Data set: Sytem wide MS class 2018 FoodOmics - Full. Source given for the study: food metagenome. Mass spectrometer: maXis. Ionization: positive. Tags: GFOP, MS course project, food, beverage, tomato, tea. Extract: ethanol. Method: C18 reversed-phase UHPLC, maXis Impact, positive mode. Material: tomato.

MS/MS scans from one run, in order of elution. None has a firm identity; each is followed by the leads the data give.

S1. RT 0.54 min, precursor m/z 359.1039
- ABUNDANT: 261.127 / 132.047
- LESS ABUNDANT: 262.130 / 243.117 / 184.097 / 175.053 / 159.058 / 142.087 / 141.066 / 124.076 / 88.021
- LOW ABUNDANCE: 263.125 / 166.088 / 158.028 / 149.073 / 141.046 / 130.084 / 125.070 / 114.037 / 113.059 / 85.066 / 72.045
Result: [M+H]+ of C11H23N2O7PS, probably Phosphopantetheine, CC(C)(COP(=O)(O)O)C(O)C(=O)NCCC(=O)NCCS. Class: Organic phosphoric acids and derivatives.
Structure candidates for C11H23N2O7PS [M+H]+, most likely first: Phosphopantetheine, CC(C)(COP(=O)(O)O)C(O)C(=O)NCCC(=O)NCCS (0.80) | not listed (0.20)
Peak assignments: 261.127 C11H21N2O3S+ (H3PO4 lost) | 243.117 C9H24O3PS+ | 184.097 C9H14NO3+ | 175.053 C6H11N2O2S+ | 159.058 C6H11N2OS+ | 142.087 C7H12NO2+ | 141.066 C6H9N2O2+ | 132.047 C5H10NOS+ | 124.076 C7H10NO+ | 88.021 C3H6NS+

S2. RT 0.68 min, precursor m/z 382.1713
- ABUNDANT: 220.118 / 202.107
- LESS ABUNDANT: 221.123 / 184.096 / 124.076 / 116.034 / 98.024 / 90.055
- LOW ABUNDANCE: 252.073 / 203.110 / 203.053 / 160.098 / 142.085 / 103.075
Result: [M+H]+ of C15H27NO10; a weak lead is CC(C)(COC1OC(CO)C(O)C(O)C1O)C(O)C(=O)NCCC(=O)O or something close to it. Class: Fatty Acyls.
Structure candidates for C15H27NO10 [M+H]+, most likely first: CC(C)(COC1OC(CO)C(O)C(O)C1O)C(O)C(=O)NCCC(=O)O (0.24) | not listed (0.76)
Peak assignments: 220.118 C9H18NO5+ | 202.107 C9H16NO4+ | 184.096 C9H14NO3+ | 124.076 C7H10NO+ | 116.034 C4H6NO3+ | 98.024 C4H4NO2+ | 90.055 C3H8NO2+

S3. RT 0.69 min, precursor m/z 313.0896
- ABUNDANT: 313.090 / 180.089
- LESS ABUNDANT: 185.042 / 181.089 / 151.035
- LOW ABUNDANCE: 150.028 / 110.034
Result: The ion is C12H18NaO8+. This ion alone may not settle the call. Much of the strong signal is not assigned to this ion.

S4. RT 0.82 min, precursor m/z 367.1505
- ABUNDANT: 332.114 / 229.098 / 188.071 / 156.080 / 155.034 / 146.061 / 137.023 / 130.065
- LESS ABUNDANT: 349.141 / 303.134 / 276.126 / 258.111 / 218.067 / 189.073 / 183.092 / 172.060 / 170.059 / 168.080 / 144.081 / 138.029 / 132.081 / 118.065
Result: [M+H]+ of C17H22N2O7; best candidate, uncertain: 1-beta-D-Glucopyranosyl-L-tryptophan, NC(Cc1cn(C2OC(CO)C(O)C(O)C2O)c2ccccc12)C(=O)O. Class: Nucleoside and nucleotide analogues.
Structure candidates for C17H22N2O7 [M+H]+, most likely first: 1-beta-D-Glucopyranosyl-L-tryptophan, NC(Cc1cn(C2OC(CO)C(O)C(O)C2O)c2ccccc12)C(=O)O (0.69) | Tryptophan 2-C-mannoside, NC(Cc1c(C2OC(CO)C(O)C(O)C2O)[nH]c2ccccc12)C(=O)O (0.09) | not listed (0.22)
Peak assignments: 303.134 C16H19N2O4+ (CH2O2 + H2O lost) | 229.098 C13H13N2O2+ | 218.067 C8H12NO6+ | 188.071 C11H10NO2+ | 183.092 C12H11N2+ | 172.060 C7H10NO4+ | 155.034 C7H7O4+ | 146.061 C9H8NO+ | 144.081 C10H10N+ | 137.023 C7H5O3+ | 132.081 C9H10N+ | 130.065 C9H8N+ | 118.065 C8H8N+

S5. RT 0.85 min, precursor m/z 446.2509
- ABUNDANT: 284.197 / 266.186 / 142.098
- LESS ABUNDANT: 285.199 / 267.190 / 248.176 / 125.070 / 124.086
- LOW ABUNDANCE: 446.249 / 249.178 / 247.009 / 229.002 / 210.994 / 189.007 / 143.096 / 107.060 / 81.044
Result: Ion C20H36N3O8+, likely [M+H]+ of C20H35N3O8; structure open.
Peak assignments: 446.249 C20H36N3O8+ (precursor) | 284.197 C14H26N3O3+ | 266.186 C14H24N3O2+ | 248.176 C14H22N3O+ | 142.098 C6H12N3O+ | 125.070 C6H9N2O+

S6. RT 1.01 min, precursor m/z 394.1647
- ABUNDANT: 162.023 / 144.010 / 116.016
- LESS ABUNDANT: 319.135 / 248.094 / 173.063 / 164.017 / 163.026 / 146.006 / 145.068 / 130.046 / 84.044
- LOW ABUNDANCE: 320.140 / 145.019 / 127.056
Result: [M+H]+ of C15H27N3O7S; a weak lead is CCCC(O)CSCC(NC(=O)CCC(N)C(=O)O)C(=O)NCC(=O)O or something close to it. Class: Carboxylic acids and derivatives.
Structure candidates for C15H27N3O7S [M+H]+, most likely first: NC(CCC(=O)NC(CSCCCCCO)C(=O)NCC(=O)O)C(=O)O (0.09) | CC(C)(CCO)SCC(NC(=O)CCC(N)C(=O)O)C(=O)NCC(=O)O (0.09) | CCCC(O)CSCC(NC(=O)CCC(N)C(=O)O)C(=O)NCC(=O)O (0.05) | not listed (0.77)
Peak assignments: 173.063 C8H13O2S+ | 164.017 C8H6NOS+ | 162.023 C5H8NO3S+ | 145.068 C7H13OS+ | 144.010 C5H6NO2S+ | 116.016 C4H6NOS+ | 84.044 C4H6NO+

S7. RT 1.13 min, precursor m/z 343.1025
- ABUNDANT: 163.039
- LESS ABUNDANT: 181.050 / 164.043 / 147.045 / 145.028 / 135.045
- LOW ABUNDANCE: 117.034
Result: [M+H]+ of C15H18O9; a weak lead is Caffeic acid hexoside, O=C(C=Cc1ccc(O)c(O)c1)OC1OC(CO)C(O)C(O)C1O or something close to it. Class: Cinnamic acids and derivatives.
Structure candidates for C15H18O9 [M+H]+, most likely first: Caffeic acid hexoside, O=C(C=Cc1ccc(O)c(O)c1)OC1OC(CO)C(O)C(O)C1O (0.60) | Caffeic acid 3-glucoside, O=C(O)C=Cc1ccc(O)c(OC2OC(CO)C(O)C(O)C2O)c1 (0.04) | not listed (0.36)
Peak assignments: 181.050 C9H9O4+ | 163.039 C9H7O3+ | 147.045 C9H7O2+ | 145.028 C9H5O2+ | 135.045 C8H7O2+

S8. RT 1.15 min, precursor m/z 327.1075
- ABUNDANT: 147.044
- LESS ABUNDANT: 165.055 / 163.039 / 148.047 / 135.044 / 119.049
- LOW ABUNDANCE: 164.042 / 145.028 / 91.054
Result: [M+H]+ of C15H18O8; probably Coumaroyl Hexoside, O=C(C=Cc1ccc(O)cc1)OC1OC(CO)C(O)C(O)C1O or a near isomer. Class: Cinnamic acids and derivatives.
Structure candidates for C15H18O8 [M+H]+, most likely first: Coumaroyl Hexoside, O=C(C=Cc1ccc(O)cc1)OC1OC(CO)C(O)C(O)C1O (0.29) | O=C(O)C=Cc1ccc(OC2OC(CO)C(O)C(O)C2O)cc1 (0.07) | O=C(C=Cc1ccccc1O)OC1OC(CO)C(O)C(O)C1O (0.04) | O=C(C=Cc1ccc(O)cc1)OCC1OC(O)C(O)C(O)C1O (0.03) | O=c1ccc2c(o1)CC(OC1OC(CO)C(O)C(O)C1O)C=C2 (0.03) | not listed (0.54)
Peak assignments: 165.055 C9H9O3+ | 163.039 C9H7O3+ | 147.044 C9H7O2+ | 135.044 C8H7O2+ | 119.049 C8H7O+

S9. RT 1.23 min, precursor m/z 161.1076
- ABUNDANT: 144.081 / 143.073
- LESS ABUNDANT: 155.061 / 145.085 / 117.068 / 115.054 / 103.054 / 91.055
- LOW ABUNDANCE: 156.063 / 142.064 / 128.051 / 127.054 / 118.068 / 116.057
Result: [M+H]+ of C10H12N2, probably Tryptamine, NCCc1c[nH]c2ccccc12. Class: Indoles and derivatives.
Structure candidates for C10H12N2 [M+H]+, most likely first: Tryptamine, NCCc1c[nH]c2ccccc12 (0.83) | not listed (0.17)
Peak assignments: 144.081 C10H10N+ (NH3 lost) | 143.073 C10H9N+• | 115.054 C9H7+ (CH6N2 lost) | 103.054 C8H7+ (C2H6N2 lost)

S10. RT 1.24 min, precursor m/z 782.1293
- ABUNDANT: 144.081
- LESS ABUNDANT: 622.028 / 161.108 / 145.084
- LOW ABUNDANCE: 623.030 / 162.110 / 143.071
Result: By mass alone: 161.108 C10H13N2+, 144.081 C10H10N+.

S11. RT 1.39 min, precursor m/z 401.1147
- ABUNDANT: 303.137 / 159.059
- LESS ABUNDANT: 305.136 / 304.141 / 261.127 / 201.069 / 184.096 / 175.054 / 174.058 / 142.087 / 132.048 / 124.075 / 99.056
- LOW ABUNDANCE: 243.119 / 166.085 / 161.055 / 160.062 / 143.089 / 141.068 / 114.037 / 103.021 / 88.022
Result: [M+H]+ of C13H25N2O8PS; best candidate, uncertain: S-acetylphosphopantotheine, CC(=O)SCCNC(=O)CCNC(=O)C(O)C(C)(C)COP(=O)(O)O. Class: Carboxylic acids and derivatives.
Structure candidates for C13H25N2O8PS [M+H]+, most likely first: S-acetylphosphopantotheine, CC(=O)SCCNC(=O)CCNC(=O)C(O)C(C)(C)COP(=O)(O)O (0.69) | not listed (0.31)
Peak assignments: 303.137 C13H23N2O4S+ (H3PO4 lost) | 261.127 C11H21N2O3S+ | 201.069 C8H13N2O2S+ | 175.054 C6H11N2O2S+ | 174.058 C7H12NO2S+ | 159.059 C6H11N2OS+ | 142.087 C7H12NO2+ | 132.048 C5H10NOS+ | 124.075 C7H10NO+ | 114.037 C5H8NS+ | 103.021 C4H7OS+ | 99.056 C4H7N2O+

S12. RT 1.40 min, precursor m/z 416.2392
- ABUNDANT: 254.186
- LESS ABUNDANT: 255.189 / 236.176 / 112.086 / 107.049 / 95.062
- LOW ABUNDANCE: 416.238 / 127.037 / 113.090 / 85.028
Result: Ion C19H34N3O7+, likely [M+H]+ of C19H33N3O7; structure open.
Peak assignments: 416.238 C19H34N3O7+ (precursor) | 254.186 C13H24N3O2+ | 236.176 C13H22N3O+ | 112.086 C5H10N3+ | 107.049 C7H7O+

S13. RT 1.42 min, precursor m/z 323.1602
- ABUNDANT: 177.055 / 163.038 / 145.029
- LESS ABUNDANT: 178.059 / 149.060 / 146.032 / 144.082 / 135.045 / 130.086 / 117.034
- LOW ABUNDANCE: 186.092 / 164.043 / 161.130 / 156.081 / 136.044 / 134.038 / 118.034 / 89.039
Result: Ion C16H23N2O5+, likely [M+H]+ of C16H22N2O5; structure open.
Peak assignments: 177.055 C10H9O3+ | 163.038 C9H7O3+ | 149.060 C9H9O2+ | 145.029 C9H5O2+ | 135.045 C8H7O2+ | 130.086 C6H12NO2+ | 117.034 C8H5O+

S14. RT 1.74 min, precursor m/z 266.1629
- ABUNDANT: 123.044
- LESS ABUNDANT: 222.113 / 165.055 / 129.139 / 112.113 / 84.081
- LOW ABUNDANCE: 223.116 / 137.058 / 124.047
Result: By mass alone: 129.139 C7H17N2+, 112.113 C7H14N+, 84.081 C5H10N+.

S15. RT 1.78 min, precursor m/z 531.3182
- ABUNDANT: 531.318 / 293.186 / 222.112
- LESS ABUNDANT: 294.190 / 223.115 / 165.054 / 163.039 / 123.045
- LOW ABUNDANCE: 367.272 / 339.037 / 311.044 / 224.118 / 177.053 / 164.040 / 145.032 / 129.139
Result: [M+H]+ of C28H42N4O6, probably Kukoamine A, O=C(CCc1ccc(O)c(O)c1)NCCCNCCCCNCCCNC(=O)CCc1ccc(O)c(O)c1. Class: Phenols.
Structure candidates for C28H42N4O6 [M+H]+, most likely first: Kukoamine A, O=C(CCc1ccc(O)c(O)c1)NCCCNCCCCNCCCNC(=O)CCc1ccc(O)c(O)c1 (0.81) | Kukoamine B, NCCCN(CCCCNCCCNC(=O)CCc1ccc(O)c(O)c1)C(=O)CCc1ccc(O)c(O)c1 (0.14) | not listed (0.05)
Peak assignments: 531.318 C28H43N4O6+ (precursor) | 293.186 C16H25N2O3+ | 222.112 C12H16NO3+ | 165.054 C9H9O3+ | 163.039 C9H7O3+ | 123.045 C7H7O2+

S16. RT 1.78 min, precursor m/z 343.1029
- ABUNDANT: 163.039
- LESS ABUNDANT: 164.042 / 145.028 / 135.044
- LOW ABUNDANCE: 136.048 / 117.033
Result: [M+H]+ of C15H18O9; a weak lead is Caffeic acid hexoside, O=C(C=Cc1ccc(O)c(O)c1)OC1OC(CO)C(O)C(O)C1O or something close to it. Class: Cinnamic acids and derivatives.
Structure candidates for C15H18O9 [M+H]+, most likely first: Caffeic acid hexoside, O=C(C=Cc1ccc(O)c(O)c1)OC1OC(CO)C(O)C(O)C1O (0.60) | Caffeic acid 3-glucoside, O=C(O)C=Cc1ccc(O)c(OC2OC(CO)C(O)C(O)C2O)c1 (0.04) | not listed (0.36)
Peak assignments: 163.039 C9H7O3+ | 145.028 C9H5O2+ | 135.044 C8H7O2+ | 117.033 C8H5O+

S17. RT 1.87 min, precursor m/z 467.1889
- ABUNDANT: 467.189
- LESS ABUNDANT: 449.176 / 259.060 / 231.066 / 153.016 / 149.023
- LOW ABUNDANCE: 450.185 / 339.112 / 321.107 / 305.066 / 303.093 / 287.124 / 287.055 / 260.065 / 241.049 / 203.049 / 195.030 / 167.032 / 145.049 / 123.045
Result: Ion C21H32NaO10+, likely [M+Na]+ of C21H32O10; structure open.

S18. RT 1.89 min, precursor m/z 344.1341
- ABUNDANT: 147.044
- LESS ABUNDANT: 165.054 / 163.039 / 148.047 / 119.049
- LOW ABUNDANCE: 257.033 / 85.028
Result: [M+NH4]+ of C15H18O8; a weak lead is Coumaroyl Hexoside, O=C(C=Cc1ccc(O)cc1)OC1OC(CO)C(O)C(O)C1O or something close to it. Class: Cinnamic acids and derivatives.
Structure candidates for C15H18O8 [M+NH4]+, most likely first: Coumaroyl Hexoside, O=C(C=Cc1ccc(O)cc1)OC1OC(CO)C(O)C(O)C1O (0.57) | O=C(C=Cc1ccccc1O)OC1OC(CO)C(O)C(O)C1O (0.05) | O=C(C=Cc1ccc(O)cc1)OCC1OC(O)C(O)C(O)C1O (0.04) | O=C(O)C=Cc1ccc(OC2OC(CO)C(O)C(O)C2O)cc1 (0.04) | not listed (0.30)
Peak assignments: 165.054 C9H9O3+ | 163.039 C9H7O3+ | 147.044 C9H7O2+ | 119.049 C8H7O+

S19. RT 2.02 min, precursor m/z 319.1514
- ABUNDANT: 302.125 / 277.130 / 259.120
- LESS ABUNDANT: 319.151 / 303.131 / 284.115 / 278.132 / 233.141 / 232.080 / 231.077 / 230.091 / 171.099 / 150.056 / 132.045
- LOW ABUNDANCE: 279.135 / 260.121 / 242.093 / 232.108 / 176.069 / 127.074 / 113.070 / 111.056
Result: Best ion formula, uncertain: C14H19N6O3+.
Peak assignments: 319.151 C14H19N6O3+ (precursor) | 302.125 C14H16N5O3+ (NH3 lost) | 284.115 C14H14N5O2+ (H2O + NH3 lost) | 277.130 C13H17N4O3+ (CH2N2 lost) | 259.120 C13H15N4O2+ (CH4N2O lost) | 242.093 C13H12N3O2+ (CH7N3O lost) | 233.141 C12H17N4O+ (C2H2N2O2 lost) | 232.108 C12H14N3O2+ (C2H5N3O lost) | 231.077 C12H11N2O3+ (C2H8N4 lost) | 150.056 C8H8NO2+ | 132.045 C8H6NO+ | 111.056 C5H7N2O+

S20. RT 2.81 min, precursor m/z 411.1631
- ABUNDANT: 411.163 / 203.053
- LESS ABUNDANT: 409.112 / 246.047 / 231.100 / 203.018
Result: Ion C18H28NaO9+, likely [M+Na]+ of C18H28O9; structure open. A better scan would help confirm this.
Peak assignments: 411.163 C18H28NaO9+ (precursor) | 231.100 C12H16NaO3+ | 203.053 C6H12NaO6+

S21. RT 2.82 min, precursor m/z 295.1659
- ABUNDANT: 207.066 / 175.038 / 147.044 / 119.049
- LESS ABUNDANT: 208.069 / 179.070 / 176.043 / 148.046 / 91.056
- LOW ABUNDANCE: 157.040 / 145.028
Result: The ion is C15H23N2O4+.
Peak assignments: 207.066 C11H11O4+ (C4H12N2 lost) | 179.070 C10H11O3+ | 157.040 C9H5N2O+ | 147.044 C9H7O2+ | 119.049 C8H7O+

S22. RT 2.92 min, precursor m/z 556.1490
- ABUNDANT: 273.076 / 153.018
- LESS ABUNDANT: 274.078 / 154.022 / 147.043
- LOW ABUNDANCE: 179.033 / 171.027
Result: Best ion formula, uncertain: C24H30NO12S+.
Peak assignments: 273.076 C15H13O5+ | 153.018 C7H5O4+ | 147.043 C9H7O2+
